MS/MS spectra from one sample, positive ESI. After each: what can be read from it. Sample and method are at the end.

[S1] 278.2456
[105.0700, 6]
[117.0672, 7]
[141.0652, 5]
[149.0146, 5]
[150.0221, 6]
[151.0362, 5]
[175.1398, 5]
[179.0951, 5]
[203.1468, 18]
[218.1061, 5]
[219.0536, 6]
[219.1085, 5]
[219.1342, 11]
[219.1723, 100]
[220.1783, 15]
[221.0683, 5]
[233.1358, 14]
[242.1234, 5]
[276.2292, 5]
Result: Mass differences fit C3H9N to 219.1723. RT 4.4 min.

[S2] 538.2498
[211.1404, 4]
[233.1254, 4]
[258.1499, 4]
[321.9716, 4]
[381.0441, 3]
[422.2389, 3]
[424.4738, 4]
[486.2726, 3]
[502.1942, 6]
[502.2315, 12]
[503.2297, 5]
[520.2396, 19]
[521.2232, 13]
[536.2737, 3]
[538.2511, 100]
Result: Candidate ion formulas, none certain: C27H35F3N3O5+, score 0.11. Mass differences fit NH3 to 521.2232, H2O to 520.2396, 2 H2O to 502.2315. RT 4.7 min.

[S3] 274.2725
[98.9881, 2]
[102.0925, 3] <C5H12NO+>
[106.0861, 8] <C4H12NO2+>
[107.0873, 3]
[131.0768, 2]
[139.0744, 2]
[193.0801, 2]
[212.2189, 4]
[228.2426, 3]
[228.9948, 2]
[230.2202, 2]
[230.2487, 8] <C14H32NO+>
[256.2300, 5]
[256.2641, 16] <C16H34NO+>
[257.2628, 4]
[274.2729, 100] <C16H36NO2+ (precursor)>
Result: C16H36NO2+; most likely C16H35NO2 as [M+H]+. No structure assigned. (p = 0.76). RT 4.8 min.
Ranked candidates: Palmitic acid, CCCCCCCCCCCCCCCC(=O)O as [M+NH4]+ 0.17 | Lauryldiethanolamine, CCCCCCCCCCCCN(CCO)CCO as [M+H]+ 0.06 | none of these 0.77

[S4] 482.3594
[95.0778, 1]
[98.9839, 2]
[104.0262, 1]
[104.0628, 2]
[104.1064, 86] <C5H14NO+>
[105.1079, 5]
[124.9685, 2]
[124.9978, 19]
[125.9996, 1]
[166.0194, 1]
[167.0532, 1]
[177.1402, 1]
[184.0066, 1]
[184.0732, 100] <C5H15NO4P+>
[185.0748, 4]
[186.0778, 2]
[199.0445, 1]
[225.2488, 1]
[240.1031, 2]
[318.1826, 2]
[339.2466, 1]
[339.2861, 6] <C21H39O3+>
[340.2823, 3]
[365.0891, 1]
[464.3354, 2]
[478.1844, 1]
[482.3531, 22]
Result: Likely the lipid LPC O-16:0 (C24H52NO6P, [M+H]+). (p = 0.73). RT 6.0 min.

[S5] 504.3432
[104.1065, 27] <C5H14NO+>
[146.9831, 17] <C4H4O4P+>
[243.0063, 5]
[251.1265, 5]
[253.1341, 5]
[273.9369, 4]
[357.9673, 4]
[369.9626, 5]
[445.0872, 6]
[445.1188, 6]
[445.2657, 100] <C21H43NaO6P+>
[446.2072, 7]
[446.2739, 34]
[504.3476, 8] <C24H52NNaO6P+ (precursor)>
Result: Tentatively the lipid LPC O-16:0 (C24H52NO6P, [M+Na]+). (p = 0.59). RT 6.1 min.

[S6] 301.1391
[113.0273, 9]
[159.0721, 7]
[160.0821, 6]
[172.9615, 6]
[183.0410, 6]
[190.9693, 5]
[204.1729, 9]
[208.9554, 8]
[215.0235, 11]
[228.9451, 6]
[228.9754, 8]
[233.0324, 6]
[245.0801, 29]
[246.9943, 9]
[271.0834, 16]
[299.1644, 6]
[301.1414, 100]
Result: Tentative composition C16H22NaO4+. This scan alone may not settle the call. RT 6.4 min.

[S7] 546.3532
[104.0660, 3]
[104.1059, 53] <C5H14NO+>
[105.1015, 3]
[112.1094, 3]
[146.9820, 44] <C2H5NaO4P+>
[147.9859, 4]
[164.9958, 3]
[194.0753, 3]
[207.9978, 5] <C3H8NNaO6P+>
[216.9835, 4]
[219.0930, 3]
[237.9670, 3]
[286.8209, 3]
[287.2186, 3]
[296.9505, 3]
[341.2129, 4]
[341.3022, 22] <C21H41O3+>
[342.3077, 5]
[343.3180, 3]
[371.1491, 3]
[415.8991, 3]
[443.2285, 8]
[487.1367, 7]
[487.1809, 6]
[487.2780, 100] <C23H45NaO7P+>
[488.2809, 38]
[489.2900, 6] <C23H47NaO7P+>
[546.3499, 15] <C26H54NNaO7P+ (precursor)>
Result: Tentatively the lipid LPC 18:0 (C26H54NO7P, [M+Na]+). (p = 0.53). RT 6.5 min.

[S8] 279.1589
[121.0273, 9] <C7H5O2+>
[149.0229, 100] <C8H5O3+>
[150.0243, 7]
[167.0231, 3]
[186.9324, 3]
[191.0855, 12] <C15H11+>
[192.0761, 3]
[202.1496, 3]
[206.9399, 5]
[216.9574, 3]
[219.1766, 11]
[233.1145, 3]
[233.1423, 4]
Result: C16H23O4+; most likely C16H22O4 as [M+H]+. No structure assigned. Class: Benzene and substituted derivatives. (p = 0.85). RT 6.5 min.
Ranked candidates for C16H22O4 [M+H]+: Dibutyl phthalate, CCCCOC(=O)c1ccccc1C(=O)OCCCC 0.30 | Diisobutyl phthalate, CC(C)COC(=O)c1ccccc1C(=O)OCC(C)C 0.08 | none of these 0.62

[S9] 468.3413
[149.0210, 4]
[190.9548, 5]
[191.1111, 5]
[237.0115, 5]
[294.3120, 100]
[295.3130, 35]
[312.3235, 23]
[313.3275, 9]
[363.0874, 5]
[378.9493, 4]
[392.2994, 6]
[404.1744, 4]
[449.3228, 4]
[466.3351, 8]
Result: Composition C23H51NO6P+; not identified further. This scan alone may not settle the call. RT 6.6 min.

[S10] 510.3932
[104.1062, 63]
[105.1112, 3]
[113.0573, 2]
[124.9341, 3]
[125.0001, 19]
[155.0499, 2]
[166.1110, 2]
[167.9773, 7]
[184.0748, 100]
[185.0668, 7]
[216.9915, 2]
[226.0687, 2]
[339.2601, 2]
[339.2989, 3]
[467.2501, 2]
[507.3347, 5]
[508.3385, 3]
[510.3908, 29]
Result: Composition C26H57NO6P+; not identified further. RT 6.6 min.

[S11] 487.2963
[165.0624, 2]
[262.9113, 2]
[262.9688, 3]
[263.0469, 68]
[263.9970, 3]
[264.0479, 8]
[281.0593, 2]
[289.1203, 2]
[304.0688, 2]
[319.0112, 2]
[319.1045, 91]
[320.1114, 13]
[337.1162, 8]
[375.1713, 100] <C21H28O4P+>
[376.0860, 2]
[376.1068, 3]
[376.1697, 23]
[377.1665, 5]
[393.1872, 2]
[431.2315, 8] <C25H36O4P+>
[432.2360, 3]
[487.2928, 3] <C29H44O4P+ (precursor)>
Result: [M+H]+ of C29H43O4P; best candidate, uncertain: CC(C)(C)c1cc2c(c(C(C)(C)C)c1)OP(=O)(O)Oc1c(cc(C(C)(C)C)cc1C(C)(C)C)C2. This scan alone may not settle the call. (p = 0.53). RT 7.1 min.
Ranked candidates for C29H43O4P [M+H]+: CC(C)(C)c1cc2c(c(C(C)(C)C)c1)OP(=O)(O)Oc1c(cc(C(C)(C)C)cc1C(C)(C)C)C2 0.53 | none of these 0.47

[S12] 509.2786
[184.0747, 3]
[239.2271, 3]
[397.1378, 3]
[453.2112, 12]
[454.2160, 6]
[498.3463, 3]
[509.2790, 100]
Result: Composition C29H43NaO4P+; not identified further. This ion alone may not settle the call. RT 7.1 min.

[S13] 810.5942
[98.9797, 4]
[125.0028, 3]
[146.9803, 51]
[158.9678, 4]
[184.0725, 100] <C5H15NO4P+>
[185.0686, 4]
[200.9486, 4]
[206.9026, 3]
[208.8772, 4]
[216.9203, 8]
[218.9212, 5]
[226.9488, 7]
[253.1913, 3]
[280.8814, 3]
[336.9268, 5]
[342.8698, 3]
[352.8983, 3]
[446.9196, 5]
[605.5388, 5]
[607.5601, 4]
[626.5016, 5]
[627.3458, 3]
[627.5372, 11] <C41H71O4+>
[628.5511, 5]
[629.5477, 3]
[695.4953, 3]
[751.5106, 9]
[810.5851, 10]
Result: C46H85NO8P+; most likely C46H84NO8P as [M+H]+. No structure assigned. Class: Glycerophospholipids. (p = 0.87). RT 7.9 min.

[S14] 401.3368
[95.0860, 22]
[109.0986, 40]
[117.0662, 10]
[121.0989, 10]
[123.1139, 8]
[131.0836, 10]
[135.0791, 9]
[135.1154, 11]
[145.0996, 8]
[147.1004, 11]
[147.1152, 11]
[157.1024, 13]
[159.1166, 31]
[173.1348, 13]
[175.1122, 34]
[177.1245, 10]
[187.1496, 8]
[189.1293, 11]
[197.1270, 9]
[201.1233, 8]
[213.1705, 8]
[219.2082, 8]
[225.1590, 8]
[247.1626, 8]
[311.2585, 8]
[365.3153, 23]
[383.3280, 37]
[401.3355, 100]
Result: Mass differences fit H2O to 383.3280, 2 H2O to 365.3153. RT 8.1 min.

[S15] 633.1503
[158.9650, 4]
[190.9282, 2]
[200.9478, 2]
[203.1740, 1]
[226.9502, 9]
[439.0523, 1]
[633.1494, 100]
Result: Likely siloxane background ion. This scan alone may not settle the call. (p = 0.93). RT 8.2 min.

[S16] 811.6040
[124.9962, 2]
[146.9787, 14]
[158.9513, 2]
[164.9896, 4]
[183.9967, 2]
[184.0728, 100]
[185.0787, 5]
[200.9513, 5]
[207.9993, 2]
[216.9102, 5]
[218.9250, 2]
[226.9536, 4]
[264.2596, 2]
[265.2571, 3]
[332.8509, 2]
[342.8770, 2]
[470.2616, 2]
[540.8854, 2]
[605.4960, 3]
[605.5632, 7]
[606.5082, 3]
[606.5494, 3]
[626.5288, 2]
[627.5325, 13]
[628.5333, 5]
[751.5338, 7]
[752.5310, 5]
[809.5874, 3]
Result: Likely the lipid PC 38:4 (C46H84NO8P, [M+H]+). The selected precursor is its M+1 isotope peak. (p = 0.71). RT 8.5 min.

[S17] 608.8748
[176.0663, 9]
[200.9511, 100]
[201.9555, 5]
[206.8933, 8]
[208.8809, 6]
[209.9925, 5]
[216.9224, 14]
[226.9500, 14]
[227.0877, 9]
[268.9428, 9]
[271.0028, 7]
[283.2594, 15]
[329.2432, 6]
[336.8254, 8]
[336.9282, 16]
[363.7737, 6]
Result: Likely inorganic or metal-containing ion. (p = 0.80). RT 8.6 min.

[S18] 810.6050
[146.9810, 45]
[164.9175, 3]
[164.9886, 6]
[184.0197, 3]
[184.0727, 100] <C5H15NO4P+>
[185.0750, 4]
[200.9465, 8]
[206.8888, 3]
[216.9206, 13]
[226.9523, 8]
[270.9686, 4]
[360.8613, 3]
[402.8206, 3]
[467.2497, 7]
[605.5334, 5]
[605.5710, 8]
[606.5462, 3]
[625.5096, 3]
[626.5909, 4]
[627.4418, 3]
[627.4876, 4]
[627.5335, 15] <C41H71O4+>
[628.5336, 8]
[751.5318, 12] <C43H76O8P+>
[752.4765, 4]
[752.5279, 9] <C42H75NO8P+>
[808.5811, 3]
[810.5975, 9] <C46H85NO8P+ (precursor)>
Result: Tentative composition C46H85NO8P+. Class: Glycerophospholipids. (p = 0.61). RT 8.6 min.

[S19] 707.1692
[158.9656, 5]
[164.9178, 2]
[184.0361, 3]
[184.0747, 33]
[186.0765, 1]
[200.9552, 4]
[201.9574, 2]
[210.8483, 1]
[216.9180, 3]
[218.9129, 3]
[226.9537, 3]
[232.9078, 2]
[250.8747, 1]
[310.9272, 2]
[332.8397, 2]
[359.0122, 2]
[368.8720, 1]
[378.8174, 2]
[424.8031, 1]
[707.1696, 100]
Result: Likely siloxane background ion. This scan alone may not settle the call. (p = 0.93). RT 8.6 min.

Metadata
Source given for the study: animalia
MS platform: maXis
Preparation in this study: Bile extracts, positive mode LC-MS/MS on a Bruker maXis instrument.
Method: positive mode LC-MS/MS, maXis
Material: bile
Title: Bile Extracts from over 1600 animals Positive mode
